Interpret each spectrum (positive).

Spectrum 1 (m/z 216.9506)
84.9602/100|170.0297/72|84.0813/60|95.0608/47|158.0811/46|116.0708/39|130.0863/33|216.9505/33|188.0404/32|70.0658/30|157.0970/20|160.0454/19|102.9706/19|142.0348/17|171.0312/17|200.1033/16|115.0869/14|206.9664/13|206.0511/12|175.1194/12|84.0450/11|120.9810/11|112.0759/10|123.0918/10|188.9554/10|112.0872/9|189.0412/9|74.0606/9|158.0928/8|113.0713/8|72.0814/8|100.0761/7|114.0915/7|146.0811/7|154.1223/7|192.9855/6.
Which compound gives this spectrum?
Reads as inorganic or metal-containing ion. This scan alone may not settle the call. (p = 0.78). It comes off at 17 s.

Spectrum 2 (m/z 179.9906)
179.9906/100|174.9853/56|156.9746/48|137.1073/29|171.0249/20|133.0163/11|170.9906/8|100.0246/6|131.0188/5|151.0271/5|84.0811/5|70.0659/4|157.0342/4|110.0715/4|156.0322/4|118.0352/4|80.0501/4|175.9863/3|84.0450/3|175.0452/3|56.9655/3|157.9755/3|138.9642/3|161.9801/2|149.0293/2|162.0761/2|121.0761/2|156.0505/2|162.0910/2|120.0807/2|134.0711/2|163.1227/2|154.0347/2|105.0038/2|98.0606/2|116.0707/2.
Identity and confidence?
Reads as inorganic or metal-containing ion. This scan alone may not settle the call. (p = 0.78). It comes off at 19 s.

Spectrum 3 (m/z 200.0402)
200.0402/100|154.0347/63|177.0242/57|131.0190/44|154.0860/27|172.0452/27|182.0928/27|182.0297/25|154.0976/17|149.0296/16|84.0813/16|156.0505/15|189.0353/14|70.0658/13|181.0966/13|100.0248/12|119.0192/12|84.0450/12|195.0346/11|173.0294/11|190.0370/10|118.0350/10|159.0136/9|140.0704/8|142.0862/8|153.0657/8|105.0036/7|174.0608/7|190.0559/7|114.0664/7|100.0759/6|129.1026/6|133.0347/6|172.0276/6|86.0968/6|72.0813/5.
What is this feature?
Neutral losses: H2O to 182.0297, CO to 172.0452, CO2 to 156.0505, CH2O2 to 154.0347. Formula: undetermined. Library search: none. It comes off at 20 s.

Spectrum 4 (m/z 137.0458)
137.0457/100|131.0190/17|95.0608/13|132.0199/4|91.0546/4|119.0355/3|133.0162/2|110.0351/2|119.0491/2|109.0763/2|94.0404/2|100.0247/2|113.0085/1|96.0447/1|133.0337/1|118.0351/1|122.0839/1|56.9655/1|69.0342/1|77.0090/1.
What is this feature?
Ion C5H5N4O+, likely [M+H]+ of C5H4N4O; structure open. It comes off at 18 s.

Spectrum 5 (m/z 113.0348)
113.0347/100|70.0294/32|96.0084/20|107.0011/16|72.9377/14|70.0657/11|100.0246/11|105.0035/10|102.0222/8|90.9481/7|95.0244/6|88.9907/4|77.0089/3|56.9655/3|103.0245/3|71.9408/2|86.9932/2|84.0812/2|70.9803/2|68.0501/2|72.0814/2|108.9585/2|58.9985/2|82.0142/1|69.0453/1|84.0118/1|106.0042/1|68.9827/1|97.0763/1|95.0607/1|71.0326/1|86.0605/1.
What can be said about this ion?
Ion C4H5N2O2+, likely [M+H]+ of C4H4N2O2; structure open. It comes off at 20 s.

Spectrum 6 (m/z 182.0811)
136.0756/100 = C8H10NO+ tyrosine immonium|154.0349/58|123.0442/39 = C7H7O2+|165.0545/39 = C9H9O3+|131.0189/34|119.0493/23 = C8H7O+|177.0243/20|147.0439/19 = C9H7O2+|149.0294/16|172.0453/15|137.1072/12|100.0247/11|182.0806/9 = C9H12NO3+ (precursor)|91.0546/7 = C7H7+ benzyl/tropylium|155.0360/6|118.0351/6|156.0504/4|137.0794/4|133.0346/4|95.0496/3|159.0134/3|132.0196/3|113.0083/2|96.0448/2|177.0478/2|136.0241/2|166.0579/2.
What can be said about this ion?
Likely Tyrosine, NC(Cc1ccc(O)cc1)C(=O)O (C9H11NO3, [M+H]+). Class: Carboxylic acids and derivatives. (p = 0.81). It comes off at 22 s.
Structure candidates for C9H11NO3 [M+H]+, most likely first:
- 0.81 Tyrosine, NC(Cc1ccc(O)cc1)C(=O)O
- 0.19 something else

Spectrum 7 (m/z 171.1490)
100.0761/100 = C5H10NO+|171.1491/51 = C9H19N2O+ (precursor)|125.0710/19|96.0686/7|70.0658/6 = C4H8N+|126.0914/6 = C7H12NO+|84.0814/5 = C5H10N+|72.0814/4 = C4H10N+|146.9966/4|129.1023/4|56.9656/4|154.0349/4|84.9602/3|84.0449/3|154.0864/3|112.0760/3|131.0190/3|72.0451/2|126.0551/2|119.0191/2|101.0793/2|97.0766/2.
Annotation?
Ion C9H19N2O+, likely [M+H]+ of C9H18N2O; structure open. (p = 0.71). It comes off at 17 s.
Structure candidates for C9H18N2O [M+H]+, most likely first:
- 0.11 N-(3-pyrrolidin-1-ylpropyl)acetamide, CC(=O)NCCCN1CCCC1 (in silico)
- 0.89 something else

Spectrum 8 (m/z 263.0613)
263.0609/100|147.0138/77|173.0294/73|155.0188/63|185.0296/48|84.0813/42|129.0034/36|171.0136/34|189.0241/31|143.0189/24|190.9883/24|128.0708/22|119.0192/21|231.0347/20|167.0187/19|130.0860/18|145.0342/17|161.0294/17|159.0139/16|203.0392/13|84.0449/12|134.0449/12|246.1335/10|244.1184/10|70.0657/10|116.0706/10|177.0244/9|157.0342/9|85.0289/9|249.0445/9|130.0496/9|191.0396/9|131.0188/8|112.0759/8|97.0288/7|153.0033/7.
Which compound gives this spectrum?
Neutral losses: CH4O to 231.0347, C5H8O4 to 131.0188. Small ions: 84.0449 C4H6NO+. Formula: undetermined. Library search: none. It comes off at 19 s.

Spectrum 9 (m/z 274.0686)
114.0664/100|84.0813/64 = C5H10N+|274.0709/43 = C9H17KNO6+ (precursor)|175.1190/33|70.0658/33 = C4H8N+|130.0867/28 = C6H12NO2+|72.0814/23 = C4H10N+|228.1342/20|121.0288/18 = C7H5O2+|128.0706/13 = C6H10NO2+|110.0715/13|116.0707/11|158.0923/11|167.0334/10 = C8H7O4+|95.0609/10|142.0974/9|112.0873/9|197.0920/8|114.0920/8 = C6H12NO+|84.0449/8 = C4H6NO+|255.1243/8|197.0439/7|110.0601/7 = C6H8NO+|244.9982/7|128.0816/7|60.0453/7 = C2H6NO+|129.1020/7|60.0565/7|97.0288/6 = C5H5O2+|257.1605/6|130.0963/6|187.1079/6|161.0295/6|264.0108/5|144.0655/5 = C6H10NO3+|126.0919/5 = C7H12NO+.
Annotation?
Best ion formula, uncertain: C9H17KNO6+. This ion alone may not settle the call. (p = 0.58). It comes off at 19 s.

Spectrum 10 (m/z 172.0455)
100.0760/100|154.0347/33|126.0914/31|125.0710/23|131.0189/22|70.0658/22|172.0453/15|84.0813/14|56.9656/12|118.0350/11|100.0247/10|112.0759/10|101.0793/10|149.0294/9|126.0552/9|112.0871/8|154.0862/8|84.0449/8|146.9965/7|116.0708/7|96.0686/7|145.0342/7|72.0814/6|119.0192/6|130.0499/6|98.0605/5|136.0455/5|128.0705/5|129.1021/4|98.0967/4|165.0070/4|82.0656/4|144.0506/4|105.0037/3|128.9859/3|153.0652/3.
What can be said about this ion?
Neutral losses: H2O to 154.0347. Formula: undetermined. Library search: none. It comes off at 20 s.

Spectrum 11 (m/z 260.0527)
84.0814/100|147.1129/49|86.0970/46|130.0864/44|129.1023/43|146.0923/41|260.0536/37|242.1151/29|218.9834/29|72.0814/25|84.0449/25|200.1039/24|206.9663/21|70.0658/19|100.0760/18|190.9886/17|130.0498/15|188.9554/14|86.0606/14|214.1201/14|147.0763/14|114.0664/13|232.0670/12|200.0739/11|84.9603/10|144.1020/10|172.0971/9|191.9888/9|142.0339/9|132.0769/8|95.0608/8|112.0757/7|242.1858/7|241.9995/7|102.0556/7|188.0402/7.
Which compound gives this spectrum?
Best ion formula, uncertain: C8H15KNO6+. This ion alone may not settle the call. It comes off at 17 s.

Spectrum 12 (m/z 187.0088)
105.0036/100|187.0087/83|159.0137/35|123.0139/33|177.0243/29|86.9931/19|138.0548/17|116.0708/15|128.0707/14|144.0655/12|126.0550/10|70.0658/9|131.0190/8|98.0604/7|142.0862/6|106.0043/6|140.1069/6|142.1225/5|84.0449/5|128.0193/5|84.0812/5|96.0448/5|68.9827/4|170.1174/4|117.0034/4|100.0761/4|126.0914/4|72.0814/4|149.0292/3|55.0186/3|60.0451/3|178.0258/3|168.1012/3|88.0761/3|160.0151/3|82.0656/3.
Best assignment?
Neutral losses: CO to 159.0137. Formula: undetermined. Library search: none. It comes off at 21 s.

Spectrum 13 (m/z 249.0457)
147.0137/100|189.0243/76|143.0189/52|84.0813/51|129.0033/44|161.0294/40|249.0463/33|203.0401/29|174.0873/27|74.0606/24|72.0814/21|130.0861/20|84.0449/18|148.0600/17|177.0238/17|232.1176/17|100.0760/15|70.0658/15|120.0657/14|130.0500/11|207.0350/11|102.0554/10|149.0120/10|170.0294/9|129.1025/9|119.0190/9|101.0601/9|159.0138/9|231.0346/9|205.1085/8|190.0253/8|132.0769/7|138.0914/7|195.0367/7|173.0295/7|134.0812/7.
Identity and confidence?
Neutral losses: C2H2O to 207.0350, CH2O2 to 203.0401, C2H4O2 to 189.0243. Formula: undetermined. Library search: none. It comes off at 20 s.

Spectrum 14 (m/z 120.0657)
74.0607/100 = C3H8NO+|56.0503/51 = C3H6N+|102.0554/23 = C4H8NO2+|91.0547/19|105.0036/17|102.0223/11|73.0848/9|93.0702/9|103.0543/8|93.0451/7|84.0449/6 = C4H6NO+|120.0656/6 = C4H10NO3+ (precursor)|102.0917/6|100.0247/5|56.9656/5|101.0254/5|60.9513/5|84.9603/4|60.0451/4|72.0815/3|86.9933/3|106.0040/3|57.0342/3|118.0351/3|102.0633/3|58.0660/3|95.0496/3|70.0659/3|77.0089/3|107.0011/2|57.0535/2|115.0242/2.
What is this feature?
Tentatively threonine, CC(O)C(N)C(=O)O or a related isomer (C4H9NO3, [M+H]+). This scan alone may not settle the call. (p = 0.55). It comes off at 18 s.
Structure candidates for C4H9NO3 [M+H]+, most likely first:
- 0.41 threonine, CC(O)C(N)C(=O)O
- 0.59 something else

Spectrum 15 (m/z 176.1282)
176.1277/100 = C8H18NO3+ (precursor)|140.1069/50 = C8H14NO+|70.0658/45 = C4H8N+|101.0601/38 = C5H9O2+|159.0763/30|131.0189/28|116.0708/23 = C5H10NO2+|113.0712/23|112.1123/17 = C7H14N+|76.0763/16 = C3H10NO+|158.1176/16 = C8H16NO2+|60.0564/14|58.0659/14 = C3H8N+|149.0295/13|55.0550/12 = C4H7+|154.0348/10|115.0868/10|112.0759/10 = C6H10NO+|98.0604/7 = C5H8NO+|83.0497/7 = C5H7O+|149.0121/7|130.0975/7|170.9904/6|87.0446/6 = C4H7O2+|114.0552/5 = C5H8NO2+|84.0813/5 = C5H10N+|171.0250/5|72.0814/5 = C4H10N+|99.0808/4 = C6H11O+|158.0810/4|82.0657/4 = C5H8N+|56.9655/4|71.0498/3 = C4H7O+|130.0863/3 = C6H12NO2+|167.0226/3|140.0707/3.
Best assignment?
Tentatively 5-(2-hydroxypropylamino)pentanoic acid, CC(O)CNCCCCC(=O)O (C8H17NO3, [M+H]+). (p = 0.60). It comes off at 19 s.
Structure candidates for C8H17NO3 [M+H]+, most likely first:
- 0.60 5-(2-hydroxypropylamino)pentanoic acid, CC(O)CNCCCCC(=O)O
- 0.09 5-(3-hydroxypropylamino)pentanoic acid, O=C(O)CCCCNCCCO
- 0.31 something else

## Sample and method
Organism or sample type: Rattus norvegicus
Instrument: Q Exactive
Study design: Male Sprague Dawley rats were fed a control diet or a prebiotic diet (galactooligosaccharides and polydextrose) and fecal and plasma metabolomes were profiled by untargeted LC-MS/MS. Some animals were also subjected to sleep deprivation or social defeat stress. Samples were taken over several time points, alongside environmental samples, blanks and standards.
Material: feces
Method: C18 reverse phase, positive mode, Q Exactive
Extract: methanol-water methanol-water (1:1)
Strain: Sprague Dawley
Latitude and longitude as deposited: 42.06 N, 87.67 W
Treatment: control diet
Time: time point 2
Data set: ONR Primary - Stool and Plasma
